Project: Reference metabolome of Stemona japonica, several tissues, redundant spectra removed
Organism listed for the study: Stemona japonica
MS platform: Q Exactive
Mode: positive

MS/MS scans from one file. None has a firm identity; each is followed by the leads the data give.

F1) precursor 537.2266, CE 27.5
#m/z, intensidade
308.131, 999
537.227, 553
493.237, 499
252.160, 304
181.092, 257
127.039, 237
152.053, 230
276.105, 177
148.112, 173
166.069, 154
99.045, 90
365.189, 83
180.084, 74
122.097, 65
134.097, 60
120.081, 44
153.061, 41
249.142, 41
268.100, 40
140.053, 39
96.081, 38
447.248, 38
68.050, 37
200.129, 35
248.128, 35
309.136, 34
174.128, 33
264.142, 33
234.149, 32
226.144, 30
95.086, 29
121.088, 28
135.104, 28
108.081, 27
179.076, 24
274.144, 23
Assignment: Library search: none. Candidate ion formulas, none certain: C26H37N2O8S+ (100% of fragment height). Losses from the precursor: CO2 to 493.237. By mass alone: 148.112 C10H14N+, 134.097 C9H12N+, 127.039 C6H7O3+, 122.097 C8H12N+, 99.045 C5H7O2+.

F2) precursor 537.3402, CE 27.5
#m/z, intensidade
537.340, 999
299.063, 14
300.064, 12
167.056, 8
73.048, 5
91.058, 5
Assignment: Likely siloxane background ion.

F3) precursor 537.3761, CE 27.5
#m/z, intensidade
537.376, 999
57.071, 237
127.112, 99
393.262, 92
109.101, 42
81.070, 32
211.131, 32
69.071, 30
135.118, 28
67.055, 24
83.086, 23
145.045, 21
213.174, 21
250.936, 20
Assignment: Best ion formula, uncertain: C29H54NaO7+.
Peaks:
m/z 57.071 C4H9+
m/z 67.055 C5H7+
m/z 69.071 C5H9+
m/z 81.070 C6H9+
m/z 83.086 C6H11+
m/z 109.101 C8H13+
m/z 127.112 C8H15O+
m/z 135.118 C10H15+
m/z 211.131 C10H20NaO3+
m/z 393.262 C21H38NaO5+ loss of C8H16O2
m/z 537.376 precursor

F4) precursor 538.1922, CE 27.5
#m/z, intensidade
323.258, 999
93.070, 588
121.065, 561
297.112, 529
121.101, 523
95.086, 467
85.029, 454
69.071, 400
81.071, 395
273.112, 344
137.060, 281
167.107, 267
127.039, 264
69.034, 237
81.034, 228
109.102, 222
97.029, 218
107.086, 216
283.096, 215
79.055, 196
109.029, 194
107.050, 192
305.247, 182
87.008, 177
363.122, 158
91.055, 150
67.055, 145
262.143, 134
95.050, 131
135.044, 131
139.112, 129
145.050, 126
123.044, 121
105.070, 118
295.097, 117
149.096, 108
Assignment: Best ion formula, uncertain: C25H32NO12+.
Peaks:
m/z 67.055 C5H7+
m/z 69.034 C4H5O+
m/z 69.071 C5H9+
m/z 79.055 C6H7+
m/z 81.034 C5H5O+
m/z 81.071 C6H9+
m/z 85.029 C4H5O2+
m/z 87.008 C3H3O3+
m/z 91.055 C7H7+
m/z 93.070 C7H9+
m/z 95.050 C6H7O+
m/z 95.086 C7H11+
m/z 97.029 C5H5O2+
m/z 105.070 C8H9+
m/z 107.050 C7H7O+
m/z 107.086 C8H11+
m/z 109.029 C6H5O2+
m/z 109.102 C8H13+
m/z 121.065 C8H9O+
m/z 121.101 C9H13+
m/z 123.044 C7H7O2+
m/z 127.039 C6H7O3+
m/z 135.044 C8H7O2+
m/z 137.060 C8H9O2+
m/z 139.112 C9H15O+
m/z 145.050 C6H9O4+
m/z 149.096 C10H13O+
m/z 167.107 C10H15O2+
m/z 262.143 C15H20NO3+
m/z 273.112 C16H17O4+
m/z 283.096 C17H15O4+
m/z 295.097 C18H15O4+
m/z 297.112 C18H17O4+
m/z 363.122 C22H19O5+ loss of C3H13NO7

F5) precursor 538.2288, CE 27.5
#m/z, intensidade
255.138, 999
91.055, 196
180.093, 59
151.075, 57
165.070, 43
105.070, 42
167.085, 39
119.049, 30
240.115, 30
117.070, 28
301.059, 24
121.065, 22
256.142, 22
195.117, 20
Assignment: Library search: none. Candidate ion formulas, none certain: C26H36NO11+ (94% of fragment height); C27H40NO6S2+ (97% of fragment height). The first would be C26H32O11 as [M+NH4]+. Under C26H36NO11+: assigned ions: 255.138 C17H19O2+, 165.070 C13H9+, 151.075 C9H11O2+, 105.070 C8H9+, 91.055 C7H7+.

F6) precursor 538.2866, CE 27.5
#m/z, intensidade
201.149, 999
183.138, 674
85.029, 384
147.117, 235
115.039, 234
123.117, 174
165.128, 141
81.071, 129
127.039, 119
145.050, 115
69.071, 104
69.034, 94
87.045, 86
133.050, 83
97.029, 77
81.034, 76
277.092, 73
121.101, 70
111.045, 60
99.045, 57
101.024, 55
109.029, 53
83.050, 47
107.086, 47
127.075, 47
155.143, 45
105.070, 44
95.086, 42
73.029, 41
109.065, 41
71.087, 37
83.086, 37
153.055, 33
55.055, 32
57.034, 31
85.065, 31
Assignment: C24H44NO12+; most likely C24H40O12 as [M+NH4]+. No structure assigned.
Peaks:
m/z 69.034 C4H5O+
m/z 69.071 C5H9+
m/z 73.029 C3H5O2+
m/z 81.034 C5H5O+
m/z 81.071 C6H9+
m/z 83.050 C5H7O+
m/z 85.029 C4H5O2+
m/z 87.045 C4H7O2+
m/z 95.086 C7H11+
m/z 97.029 C5H5O2+
m/z 99.045 C5H7O2+
m/z 101.024 C4H5O3+
m/z 105.070 C8H9+
m/z 107.086 C8H11+
m/z 109.029 C6H5O2+
m/z 109.065 C7H9O+
m/z 111.045 C6H7O2+
m/z 115.039 C5H7O3+
m/z 121.101 C9H13+
m/z 123.117 C9H15+
m/z 127.039 C6H7O3+
m/z 127.075 C7H11O2+
m/z 133.050 C5H9O4+
m/z 145.050 C6H9O4+
m/z 147.117 C11H15+
m/z 155.143 C10H19O+
m/z 165.128 C11H17O+
m/z 183.138 C11H19O2+
m/z 201.149 C11H21O3+
m/z 277.092 C11H17O8+

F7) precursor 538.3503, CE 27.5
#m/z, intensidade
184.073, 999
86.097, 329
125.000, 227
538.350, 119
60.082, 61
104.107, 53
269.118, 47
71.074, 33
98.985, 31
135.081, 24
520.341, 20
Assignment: Likely the lipid LPC 18:1;O (C26H52NO8P, [M+H]+).
Peaks:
m/z 60.082 C3H10N+
m/z 86.097 C5H12N+
m/z 104.107 C5H14NO+
m/z 125.000 C2H6O4P+
m/z 184.073 C5H15NO4P+
m/z 269.118 C17H17O3+
m/z 538.350 precursor

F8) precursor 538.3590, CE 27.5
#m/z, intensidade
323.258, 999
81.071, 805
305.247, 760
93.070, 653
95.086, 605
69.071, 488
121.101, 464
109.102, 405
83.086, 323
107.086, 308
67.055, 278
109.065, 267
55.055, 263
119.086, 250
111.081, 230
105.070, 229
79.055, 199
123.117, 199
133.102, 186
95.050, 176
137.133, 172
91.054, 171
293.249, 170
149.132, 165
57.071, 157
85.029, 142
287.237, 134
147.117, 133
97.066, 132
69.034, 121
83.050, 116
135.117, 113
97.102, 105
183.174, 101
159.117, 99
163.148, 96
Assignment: C26H52NO10+; most likely C26H48O10 as [M+NH4]+. No structure assigned.
Peaks:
m/z 55.055 C4H7+
m/z 57.071 C4H9+
m/z 67.055 C5H7+
m/z 69.034 C4H5O+
m/z 69.071 C5H9+
m/z 79.055 C6H7+
m/z 81.071 C6H9+
m/z 83.050 C5H7O+
m/z 83.086 C6H11+
m/z 85.029 C4H5O2+
m/z 91.054 C7H7+
m/z 93.070 C7H9+
m/z 95.050 C6H7O+
m/z 95.086 C7H11+
m/z 97.066 C6H9O+
m/z 97.102 C7H13+
m/z 105.070 C8H9+
m/z 107.086 C8H11+
m/z 109.065 C7H9O+
m/z 109.102 C8H13+
m/z 111.081 C7H11O+
m/z 119.086 C9H11+
m/z 121.101 C9H13+
m/z 123.117 C9H15+
m/z 133.102 C10H13+
m/z 135.117 C10H15+
m/z 137.133 C10H17+
m/z 147.117 C11H15+
m/z 149.132 C11H17+
m/z 159.117 C12H15+
m/z 163.148 C12H19+
m/z 183.174 C12H23O+
m/z 287.237 C20H31O+
m/z 293.249 C19H33O2+
